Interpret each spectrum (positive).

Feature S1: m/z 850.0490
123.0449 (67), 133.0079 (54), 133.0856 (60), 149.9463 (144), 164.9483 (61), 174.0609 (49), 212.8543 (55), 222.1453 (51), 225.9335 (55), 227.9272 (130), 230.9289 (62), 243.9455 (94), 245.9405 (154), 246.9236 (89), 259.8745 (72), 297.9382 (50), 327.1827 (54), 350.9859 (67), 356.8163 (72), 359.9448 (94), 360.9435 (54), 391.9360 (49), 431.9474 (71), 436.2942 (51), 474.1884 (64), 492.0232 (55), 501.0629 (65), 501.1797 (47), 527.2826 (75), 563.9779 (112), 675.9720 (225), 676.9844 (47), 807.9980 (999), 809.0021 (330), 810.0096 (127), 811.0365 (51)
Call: Neutral losses: C3H6 to 807.9980. Low-mass fragments fit 123.0449 C7H7O2+. Elutes at 6.0 min.

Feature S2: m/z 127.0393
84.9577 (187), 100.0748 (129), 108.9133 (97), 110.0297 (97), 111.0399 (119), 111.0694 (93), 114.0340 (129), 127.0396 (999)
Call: Best ion formula, uncertain: C6H7O3+. Elutes at 6.2 min.

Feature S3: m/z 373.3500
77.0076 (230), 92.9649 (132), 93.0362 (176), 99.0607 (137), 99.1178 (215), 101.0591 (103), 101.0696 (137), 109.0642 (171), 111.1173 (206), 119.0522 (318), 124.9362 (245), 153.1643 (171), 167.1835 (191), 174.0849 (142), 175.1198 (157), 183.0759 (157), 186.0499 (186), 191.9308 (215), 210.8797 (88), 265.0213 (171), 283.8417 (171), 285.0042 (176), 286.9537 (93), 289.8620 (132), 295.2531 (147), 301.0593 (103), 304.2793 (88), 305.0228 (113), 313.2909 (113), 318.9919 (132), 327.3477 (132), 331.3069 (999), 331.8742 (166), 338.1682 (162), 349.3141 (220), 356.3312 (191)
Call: Low-mass fragments fit 153.1643 C11H21+, 111.1173 C8H15+, 99.1178 C7H15+. Elutes at 6.3 min.

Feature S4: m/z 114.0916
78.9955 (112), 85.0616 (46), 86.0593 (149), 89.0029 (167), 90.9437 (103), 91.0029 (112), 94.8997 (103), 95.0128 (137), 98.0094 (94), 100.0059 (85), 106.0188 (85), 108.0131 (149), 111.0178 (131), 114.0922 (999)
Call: Best ion formula, uncertain: C6H12NO+. Elutes at 6.2 min.

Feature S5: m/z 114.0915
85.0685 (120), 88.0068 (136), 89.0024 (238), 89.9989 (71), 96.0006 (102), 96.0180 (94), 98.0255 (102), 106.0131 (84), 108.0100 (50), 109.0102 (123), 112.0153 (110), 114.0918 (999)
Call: Best ion formula, uncertain: C6H12NO+. Elutes at 6.2 min.

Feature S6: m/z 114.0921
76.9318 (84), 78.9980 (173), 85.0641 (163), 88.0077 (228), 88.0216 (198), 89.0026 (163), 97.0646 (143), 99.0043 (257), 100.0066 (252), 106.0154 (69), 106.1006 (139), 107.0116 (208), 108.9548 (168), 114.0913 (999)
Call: Best ion formula, uncertain: C6H12NO+. A better scan would help confirm this. Elutes at 6.2 min.

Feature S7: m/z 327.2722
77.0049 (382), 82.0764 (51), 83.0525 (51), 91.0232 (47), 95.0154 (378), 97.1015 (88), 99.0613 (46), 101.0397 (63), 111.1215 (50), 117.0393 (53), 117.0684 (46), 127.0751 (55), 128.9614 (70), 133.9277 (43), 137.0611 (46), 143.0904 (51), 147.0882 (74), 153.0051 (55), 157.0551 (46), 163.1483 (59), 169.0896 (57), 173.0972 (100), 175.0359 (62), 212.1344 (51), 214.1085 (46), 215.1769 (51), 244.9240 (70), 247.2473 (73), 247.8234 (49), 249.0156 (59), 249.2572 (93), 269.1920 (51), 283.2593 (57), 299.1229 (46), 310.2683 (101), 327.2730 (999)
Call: Low-mass fragments fit 101.0397 C8H5+, 97.1015 C7H13+. Elutes at 6.0 min.

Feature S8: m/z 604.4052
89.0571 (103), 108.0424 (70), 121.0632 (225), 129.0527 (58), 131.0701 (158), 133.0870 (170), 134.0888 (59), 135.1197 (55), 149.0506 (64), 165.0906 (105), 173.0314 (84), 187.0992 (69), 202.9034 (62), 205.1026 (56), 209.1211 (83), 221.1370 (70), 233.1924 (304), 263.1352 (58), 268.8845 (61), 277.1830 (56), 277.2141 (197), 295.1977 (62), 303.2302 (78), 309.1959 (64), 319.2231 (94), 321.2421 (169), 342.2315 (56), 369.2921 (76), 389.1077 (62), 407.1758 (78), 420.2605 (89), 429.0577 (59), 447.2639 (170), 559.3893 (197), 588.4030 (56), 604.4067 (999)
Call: Low-mass fragments fit 133.0870 C6H13O3+. Elutes at 6.0 min.

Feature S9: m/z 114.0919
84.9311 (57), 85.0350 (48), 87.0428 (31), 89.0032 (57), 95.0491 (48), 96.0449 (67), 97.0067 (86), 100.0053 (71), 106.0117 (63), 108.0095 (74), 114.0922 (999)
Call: Best ion formula, uncertain: C6H12NO+. Elutes at 6.2 min.

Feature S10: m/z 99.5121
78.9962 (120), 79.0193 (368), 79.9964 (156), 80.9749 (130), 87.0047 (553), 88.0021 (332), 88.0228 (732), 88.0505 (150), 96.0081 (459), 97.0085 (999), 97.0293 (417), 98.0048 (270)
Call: Unknown. Elutes at 6.3 min.

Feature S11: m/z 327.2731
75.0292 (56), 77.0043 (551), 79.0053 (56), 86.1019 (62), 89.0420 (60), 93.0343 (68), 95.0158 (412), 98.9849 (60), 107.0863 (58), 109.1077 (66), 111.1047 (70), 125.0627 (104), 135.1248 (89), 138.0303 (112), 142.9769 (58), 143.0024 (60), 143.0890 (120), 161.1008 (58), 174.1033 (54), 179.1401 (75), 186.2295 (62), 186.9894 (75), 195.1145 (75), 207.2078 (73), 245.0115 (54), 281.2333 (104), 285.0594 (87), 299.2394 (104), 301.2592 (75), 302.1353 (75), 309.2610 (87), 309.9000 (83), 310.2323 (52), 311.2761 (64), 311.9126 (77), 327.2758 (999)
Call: Low-mass fragments fit 107.0863 C8H11+, 93.0343 C6H5O+. Elutes at 6.0 min.

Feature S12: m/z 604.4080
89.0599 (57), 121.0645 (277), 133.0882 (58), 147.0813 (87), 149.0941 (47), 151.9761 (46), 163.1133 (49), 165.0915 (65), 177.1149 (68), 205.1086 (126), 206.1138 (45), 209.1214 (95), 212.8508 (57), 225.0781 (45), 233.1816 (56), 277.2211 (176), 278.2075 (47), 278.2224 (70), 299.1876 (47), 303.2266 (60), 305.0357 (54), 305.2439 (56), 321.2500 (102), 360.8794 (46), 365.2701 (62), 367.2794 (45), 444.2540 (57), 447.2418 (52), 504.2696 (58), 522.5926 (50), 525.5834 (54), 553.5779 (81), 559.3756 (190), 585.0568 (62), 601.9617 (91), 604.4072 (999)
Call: Best ion formula, uncertain: C31H58NO10+. The call may need more than this one scan. Elutes at 6.0 min.

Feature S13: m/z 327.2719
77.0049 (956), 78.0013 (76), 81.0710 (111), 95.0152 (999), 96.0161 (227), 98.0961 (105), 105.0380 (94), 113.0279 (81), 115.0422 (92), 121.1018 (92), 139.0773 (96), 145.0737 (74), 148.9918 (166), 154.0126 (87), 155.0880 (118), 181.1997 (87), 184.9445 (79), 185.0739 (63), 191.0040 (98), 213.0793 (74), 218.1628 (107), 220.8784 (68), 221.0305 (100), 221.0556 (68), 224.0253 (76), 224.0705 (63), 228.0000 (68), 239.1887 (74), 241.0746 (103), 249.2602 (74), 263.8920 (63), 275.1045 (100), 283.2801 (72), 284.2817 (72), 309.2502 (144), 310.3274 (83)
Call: Low-mass fragments fit 121.1018 C9H13+, 98.0961 C6H12N+, 81.0710 C6H9+. Elutes at 6.0 min.

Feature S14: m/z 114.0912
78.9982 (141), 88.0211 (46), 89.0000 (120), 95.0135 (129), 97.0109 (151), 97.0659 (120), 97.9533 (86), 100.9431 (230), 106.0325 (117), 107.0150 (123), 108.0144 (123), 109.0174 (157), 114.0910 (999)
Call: Best ion formula, uncertain: C6H12NO+. A better scan would help confirm this. Elutes at 6.1 min.

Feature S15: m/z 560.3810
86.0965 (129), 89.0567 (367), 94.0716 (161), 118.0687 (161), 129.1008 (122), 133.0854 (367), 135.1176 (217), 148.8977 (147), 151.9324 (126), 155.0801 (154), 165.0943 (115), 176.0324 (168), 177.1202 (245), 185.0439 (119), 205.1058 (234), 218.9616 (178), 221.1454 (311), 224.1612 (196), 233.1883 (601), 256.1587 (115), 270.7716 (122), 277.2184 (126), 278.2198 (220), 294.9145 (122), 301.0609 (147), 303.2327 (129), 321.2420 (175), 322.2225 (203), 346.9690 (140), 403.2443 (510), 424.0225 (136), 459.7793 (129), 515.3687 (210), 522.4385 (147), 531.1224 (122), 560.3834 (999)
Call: Low-mass fragments fit 135.1176 C10H15+, 86.0965 C5H12N+. Elutes at 6.0 min.

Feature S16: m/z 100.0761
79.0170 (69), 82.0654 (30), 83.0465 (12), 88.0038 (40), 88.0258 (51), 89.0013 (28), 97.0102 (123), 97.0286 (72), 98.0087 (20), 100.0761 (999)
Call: Best ion formula, uncertain: C5H10NO+. This ion alone may not settle the call. Elutes at 6.3 min.

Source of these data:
Mass spectrometer: maXis
This injection: run type: blank
Title: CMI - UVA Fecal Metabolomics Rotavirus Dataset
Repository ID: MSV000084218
